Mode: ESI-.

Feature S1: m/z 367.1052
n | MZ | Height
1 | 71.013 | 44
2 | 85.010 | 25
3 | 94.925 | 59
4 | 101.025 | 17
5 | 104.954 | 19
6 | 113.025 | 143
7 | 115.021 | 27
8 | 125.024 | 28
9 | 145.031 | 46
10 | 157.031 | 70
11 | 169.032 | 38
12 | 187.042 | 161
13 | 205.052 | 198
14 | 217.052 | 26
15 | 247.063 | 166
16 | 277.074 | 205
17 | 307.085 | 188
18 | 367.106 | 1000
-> Unknown.

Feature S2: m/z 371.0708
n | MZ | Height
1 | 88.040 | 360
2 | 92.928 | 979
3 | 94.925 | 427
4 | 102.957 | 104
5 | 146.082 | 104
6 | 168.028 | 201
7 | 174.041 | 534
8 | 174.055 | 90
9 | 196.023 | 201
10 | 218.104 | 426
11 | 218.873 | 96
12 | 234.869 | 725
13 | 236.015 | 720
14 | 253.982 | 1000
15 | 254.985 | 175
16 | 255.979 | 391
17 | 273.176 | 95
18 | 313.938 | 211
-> No annotation.

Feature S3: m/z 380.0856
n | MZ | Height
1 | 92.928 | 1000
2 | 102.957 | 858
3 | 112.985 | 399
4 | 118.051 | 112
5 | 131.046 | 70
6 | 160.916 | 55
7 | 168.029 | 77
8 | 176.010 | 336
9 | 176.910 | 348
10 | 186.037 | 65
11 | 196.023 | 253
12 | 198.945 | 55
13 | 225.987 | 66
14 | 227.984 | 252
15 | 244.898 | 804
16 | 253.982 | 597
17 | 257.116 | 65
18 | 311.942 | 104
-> Tentative composition C13H18NO12-. This ion alone may not settle the call. Some main peaks are unassigned, so the spectrum may be mixed.

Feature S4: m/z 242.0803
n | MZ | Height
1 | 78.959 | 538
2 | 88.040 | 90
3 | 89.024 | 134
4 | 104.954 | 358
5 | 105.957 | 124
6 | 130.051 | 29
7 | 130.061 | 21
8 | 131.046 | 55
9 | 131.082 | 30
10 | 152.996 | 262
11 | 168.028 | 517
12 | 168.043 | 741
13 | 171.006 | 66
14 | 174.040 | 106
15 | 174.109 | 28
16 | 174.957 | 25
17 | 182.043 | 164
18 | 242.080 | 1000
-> Tentative composition C7H17NO6P-. Estimated probability 0.60.
Peak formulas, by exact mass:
- 242.080: precursor
- 171.006: C3H8O6P- (C4H9N lost)
- 168.043: C4H11NO4P- (C3H6O2 lost)
- 152.996: C3H6O5P- (C4H11NO lost)
- 89.024: C3H5O3- (C4H12NO3P lost)
- 88.040: C3H6NO2- (C4H11O4P lost)
- 78.959: O3P- (C7H17NO3 lost)

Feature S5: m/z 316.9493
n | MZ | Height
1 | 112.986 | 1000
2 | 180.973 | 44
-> Likely salt cluster ion: C5HO6F6Na2-. Estimated probability 0.95.

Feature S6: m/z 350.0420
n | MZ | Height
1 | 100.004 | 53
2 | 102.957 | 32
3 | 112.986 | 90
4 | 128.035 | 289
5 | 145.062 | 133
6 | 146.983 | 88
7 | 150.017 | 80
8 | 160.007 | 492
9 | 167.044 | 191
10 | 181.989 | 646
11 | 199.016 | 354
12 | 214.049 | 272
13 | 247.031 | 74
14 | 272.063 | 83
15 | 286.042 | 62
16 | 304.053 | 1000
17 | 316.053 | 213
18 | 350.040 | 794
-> Mass differences fit H2S to 316.053.

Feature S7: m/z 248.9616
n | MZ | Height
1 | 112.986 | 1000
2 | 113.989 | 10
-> Likely salt cluster ion: C4O4F6Na-. Estimated probability 0.97.

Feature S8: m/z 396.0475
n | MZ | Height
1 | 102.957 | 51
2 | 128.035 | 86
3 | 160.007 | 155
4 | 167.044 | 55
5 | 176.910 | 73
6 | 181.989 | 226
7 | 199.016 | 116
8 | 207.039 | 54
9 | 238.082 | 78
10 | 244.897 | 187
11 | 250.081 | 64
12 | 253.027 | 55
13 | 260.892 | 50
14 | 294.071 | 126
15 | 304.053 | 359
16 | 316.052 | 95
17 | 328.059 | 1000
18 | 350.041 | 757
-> Mass differences fit CH2O2 to 350.041.

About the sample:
Organism or sample type: Homo sapiens
MS platform: Thermo Q Exactive Orbitrap
Method: negative polarity, reversed-phase C18
Strain: LNCaP AI
Material: LNCaP AI cells
Extract: butanol-methanol (1:1)
This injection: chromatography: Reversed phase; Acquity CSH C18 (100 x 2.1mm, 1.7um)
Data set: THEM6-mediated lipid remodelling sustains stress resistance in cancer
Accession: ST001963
